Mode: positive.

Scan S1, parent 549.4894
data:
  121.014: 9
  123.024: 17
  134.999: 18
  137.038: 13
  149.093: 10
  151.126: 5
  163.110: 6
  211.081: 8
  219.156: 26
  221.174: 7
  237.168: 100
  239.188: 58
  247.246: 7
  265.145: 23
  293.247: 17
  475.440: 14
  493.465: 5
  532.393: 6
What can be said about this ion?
Composition C35H65O4+; not identified further. A better scan would help confirm this. Much of the strong signal is not assigned to this ion. RT 891 s.

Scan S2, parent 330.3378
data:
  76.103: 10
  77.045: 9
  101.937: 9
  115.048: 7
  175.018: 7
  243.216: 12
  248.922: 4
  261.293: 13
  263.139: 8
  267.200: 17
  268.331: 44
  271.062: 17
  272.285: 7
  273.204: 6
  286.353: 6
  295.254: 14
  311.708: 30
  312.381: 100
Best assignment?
Ion formula probably C20H44NO2+. A better scan would help confirm this. Much of the strong signal is not assigned to this ion. RT 897 s.

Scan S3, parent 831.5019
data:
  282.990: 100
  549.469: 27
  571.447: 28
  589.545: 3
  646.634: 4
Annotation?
Ion formula probably C41H77NaO13P+. A better scan would help confirm this. RT 899 s.

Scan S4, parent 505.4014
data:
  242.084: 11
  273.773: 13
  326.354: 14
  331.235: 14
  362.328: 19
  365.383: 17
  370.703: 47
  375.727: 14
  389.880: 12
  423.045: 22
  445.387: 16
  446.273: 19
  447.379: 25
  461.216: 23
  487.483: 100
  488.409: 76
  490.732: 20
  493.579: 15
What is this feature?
Ion formula probably C30H53N2O4+. A better scan would help confirm this. Much of the strong signal is not assigned to this ion. RT 900 s.

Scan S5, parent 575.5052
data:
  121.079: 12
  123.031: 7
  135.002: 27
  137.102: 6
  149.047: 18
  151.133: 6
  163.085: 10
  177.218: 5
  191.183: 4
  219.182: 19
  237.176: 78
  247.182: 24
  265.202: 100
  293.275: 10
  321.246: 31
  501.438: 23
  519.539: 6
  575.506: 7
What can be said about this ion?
Ion formula probably C37H67O4+. A better scan would help confirm this. Much of the strong signal is not assigned to this ion. RT 907 s.

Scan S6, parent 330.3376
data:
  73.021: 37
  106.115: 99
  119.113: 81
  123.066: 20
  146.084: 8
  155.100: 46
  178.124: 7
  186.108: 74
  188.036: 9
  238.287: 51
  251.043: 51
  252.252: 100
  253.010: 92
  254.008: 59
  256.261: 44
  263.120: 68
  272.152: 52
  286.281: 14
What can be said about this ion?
Ion formula probably C20H44NO2+. Much of the strong signal is not assigned to this ion. RT 907 s.

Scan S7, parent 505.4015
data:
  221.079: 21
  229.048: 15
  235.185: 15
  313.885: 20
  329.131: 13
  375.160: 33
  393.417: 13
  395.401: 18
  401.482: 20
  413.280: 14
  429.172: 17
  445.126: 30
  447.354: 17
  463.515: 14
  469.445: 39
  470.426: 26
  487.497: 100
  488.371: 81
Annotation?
Ion formula probably C30H53N2O4+. A better scan would help confirm this. Much of the strong signal is not assigned to this ion. RT 909 s.

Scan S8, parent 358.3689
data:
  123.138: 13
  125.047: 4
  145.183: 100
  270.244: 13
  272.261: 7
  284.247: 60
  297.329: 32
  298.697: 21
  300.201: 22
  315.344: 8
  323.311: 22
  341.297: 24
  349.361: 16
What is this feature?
Ion formula probably C22H48NO2+. Much of the strong signal is not assigned to this ion. RT 911 s.

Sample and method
Organism or sample type: Homo sapiens
Instrument: LTQ Orbitrap Velos
Strain: HEK293T
Treatment: viral protein ORF3a plasmid
Material: cells
Time: 48 h
Study: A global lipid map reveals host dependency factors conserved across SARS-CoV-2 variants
